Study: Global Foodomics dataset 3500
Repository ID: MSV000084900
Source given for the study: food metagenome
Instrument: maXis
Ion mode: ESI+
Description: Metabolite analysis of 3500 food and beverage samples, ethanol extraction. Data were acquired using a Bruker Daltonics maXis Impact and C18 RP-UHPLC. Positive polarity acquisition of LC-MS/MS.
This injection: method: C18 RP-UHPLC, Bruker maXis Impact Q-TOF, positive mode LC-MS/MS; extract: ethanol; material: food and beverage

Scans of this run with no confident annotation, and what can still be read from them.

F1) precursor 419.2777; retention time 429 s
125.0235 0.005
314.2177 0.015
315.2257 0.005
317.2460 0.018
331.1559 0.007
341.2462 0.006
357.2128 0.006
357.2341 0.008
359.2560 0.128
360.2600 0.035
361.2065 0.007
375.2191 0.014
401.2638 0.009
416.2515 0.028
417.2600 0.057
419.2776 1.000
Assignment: Candidate ion formulas, none certain: C20H39N2O7+ (44% of fragment height). Losses from the precursor: C2H4O2 to 359.2560.

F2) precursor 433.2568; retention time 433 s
121.1012 0.031
182.0549 0.072
195.0638 0.313 = C8H12NaO4+
196.0723 0.032
209.0784 0.047
214.0437 0.046
221.0776 0.040
243.1369 0.037
251.1255 0.040 = C12H20NaO4+
259.1668 0.060
293.1753 0.029
295.1530 0.040
305.1380 0.031
306.1797 0.050
345.1675 0.239 = C18H26NaO5+ loss of C5H12O
346.1742 0.046
347.1813 0.075
349.1979 0.082
361.1995 1.000 = C19H30NaO5+ loss of C4H8O
362.2035 0.154
373.2360 0.077 = C21H34NaO4+ loss of C2H4O2
374.2418 0.029
375.2206 0.035
375.2487 0.033
415.2469 0.037
416.2591 0.031
417.2650 0.054
433.2569 0.174 = C23H38NaO6+ precursor
Assignment: Best ion formula, uncertain: C23H38NaO6+. A better scan would help confirm this.

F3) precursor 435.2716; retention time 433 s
122.0347 0.064
125.0221 0.122 = C4H6NaO3+
182.0561 0.249
195.0632 0.899 = C8H12NaO4+
196.0706 0.082
209.0794 0.079 = C9H14NaO4+
214.0454 0.124
221.0798 0.436 = C10H14NaO4+
222.0855 0.070
247.1706 0.094 = C16H23O2+
251.1259 0.121 = C12H20NaO4+
259.1667 0.070
264.1334 0.192
287.1640 0.093 = C16H24NaO3+
293.1356 0.110
306.1805 0.210
331.2238 0.134
345.1667 0.197
347.1839 0.779 = C18H28NaO5+ loss of C5H12O
348.1877 0.169
349.1991 0.303 = C18H30NaO5+ loss of C5H10O
361.1992 1.000 = C19H30NaO5+ loss of C4H10O
362.2021 0.230
375.2549 0.068 = C23H35O4+ loss of H5NaO2
415.2468 0.236
417.2592 0.070
433.2567 0.519
435.2720 0.115 = C23H40NaO6+ precursor
Assignment: Best ion formula, uncertain: C23H40NaO6+. A better scan would help confirm this.

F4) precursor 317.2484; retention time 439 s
79.0563 0.330
81.0353 1.000
81.0721 0.470
91.0556 0.644 = C7H7+
93.0721 0.474
95.0512 0.322
95.0866 0.261 = C7H11+
105.0711 0.626 = C8H9+
107.0512 0.216
107.0868 0.584 = C8H11+
109.0670 0.212
109.1024 0.323 = C8H13+
117.0703 0.365 = C9H9+
119.0864 0.469 = C9H11+
121.0661 0.421 = C8H9O+
129.0706 0.237 = C10H9+
131.0855 0.811 = C10H11+
133.1017 0.443 = C10H13+
135.0821 0.248 = C9H11O+
145.1027 0.483 = C11H13+
147.0807 0.396 = C10H11O+
147.1176 0.516 = C11H15+
153.1285 0.516 = C10H17O+
157.1021 0.222 = C12H13+
185.1342 0.301 = C14H17+
203.1445 0.309 = C14H19O+
299.2368 0.222
317.2502 0.709 = C21H33O2+ precursor
Assignment: Composition C21H33O2+; not identified further.

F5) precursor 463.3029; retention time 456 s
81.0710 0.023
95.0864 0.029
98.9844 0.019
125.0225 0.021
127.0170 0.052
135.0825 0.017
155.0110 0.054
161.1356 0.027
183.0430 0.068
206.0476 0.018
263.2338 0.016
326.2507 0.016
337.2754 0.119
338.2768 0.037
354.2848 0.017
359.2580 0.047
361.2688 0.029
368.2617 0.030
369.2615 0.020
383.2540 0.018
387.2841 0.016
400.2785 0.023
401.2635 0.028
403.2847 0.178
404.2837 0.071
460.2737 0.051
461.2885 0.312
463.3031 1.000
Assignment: Small ions: 95.0864 C7H11+, 81.0710 C6H9+.

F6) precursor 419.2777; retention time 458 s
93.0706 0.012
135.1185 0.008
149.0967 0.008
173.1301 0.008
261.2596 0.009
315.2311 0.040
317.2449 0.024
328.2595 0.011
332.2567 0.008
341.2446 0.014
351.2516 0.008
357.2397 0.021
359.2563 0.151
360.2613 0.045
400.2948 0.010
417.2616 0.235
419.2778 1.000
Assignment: Ion C23H40NaO5+, likely [M+Na]+ of C23H40O5; structure open.

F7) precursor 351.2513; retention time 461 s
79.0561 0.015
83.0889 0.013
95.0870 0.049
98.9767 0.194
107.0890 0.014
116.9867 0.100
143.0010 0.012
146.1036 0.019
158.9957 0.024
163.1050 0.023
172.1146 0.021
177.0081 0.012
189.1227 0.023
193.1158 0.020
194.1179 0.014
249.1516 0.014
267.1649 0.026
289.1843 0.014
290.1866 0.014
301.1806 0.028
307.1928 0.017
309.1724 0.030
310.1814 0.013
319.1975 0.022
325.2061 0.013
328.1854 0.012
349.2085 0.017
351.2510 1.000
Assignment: Composition C19H36NaO4+; not identified further. This ion alone may not settle the call.

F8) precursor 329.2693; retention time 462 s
67.0563 0.137
69.0720 0.037
79.0563 0.121
81.0716 0.539
82.0747 0.027
83.0871 0.102
93.0713 0.177 = C7H9+
95.0870 1.000 = C7H11+
96.0903 0.060
97.1024 0.063 = C7H13+
103.0407 0.026
107.0867 0.149 = C8H11+
109.1023 0.497 = C8H13+
110.1062 0.031
121.1019 0.221 = C9H13+
122.1048 0.026
123.1172 0.107 = C9H15+
135.1175 0.227 = C10H15+
136.1203 0.022
137.1329 0.057 = C10H17+
149.1330 0.097 = C11H17+
151.1493 0.031
163.1478 0.031
233.2271 0.063 = C17H29+ loss of C2H8O4
251.2386 0.058 = C17H31O+ loss of C2H6O3
Assignment: Tentatively Avocadene 1-acetate, C=CCCCCCCCCCCCC(O)CC(O)COC(C)=O or a related isomer (C19H36O4, [M+H]+). Class: Fatty Acyls.
Ranked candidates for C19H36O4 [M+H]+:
- Avocadene 1-acetate, C=CCCCCCCCCCCCC(O)CC(O)COC(C)=O, p=0.67
- [(3R,5R)-1,3-dihydroxyheptadec-16-en-5-yl] acetate, C=CCCCCCCCCCCC(CC(O)CCO)OC(C)=O, p=0.07
- 3,5-dihydroxyheptadec-16-enyl acetate, C=CCCCCCCCCCCC(O)CC(O)CCOC(C)=O, p=0.05
- 1,5-dihydroxyheptadec-16-en-3-yl acetate, C=CCCCCCCCCCCC(O)CC(CCO)OC(C)=O, p=0.04
- none of these, p=0.17
